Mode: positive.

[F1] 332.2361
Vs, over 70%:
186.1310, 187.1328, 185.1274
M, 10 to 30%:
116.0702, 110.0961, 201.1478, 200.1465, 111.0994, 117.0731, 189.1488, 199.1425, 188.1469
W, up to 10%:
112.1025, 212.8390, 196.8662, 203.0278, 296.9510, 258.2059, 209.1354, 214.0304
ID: Fragments with one fitting formula: 116.0702 C5H10NO2+, 110.0961 C7H12N+. Observed at 221 s.

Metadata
Species: Mus musculus
MS platform: LTQ Orbitrap Velos Pro
Method: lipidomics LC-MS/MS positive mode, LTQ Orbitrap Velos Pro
Material: lung
Time: 2 days
Title: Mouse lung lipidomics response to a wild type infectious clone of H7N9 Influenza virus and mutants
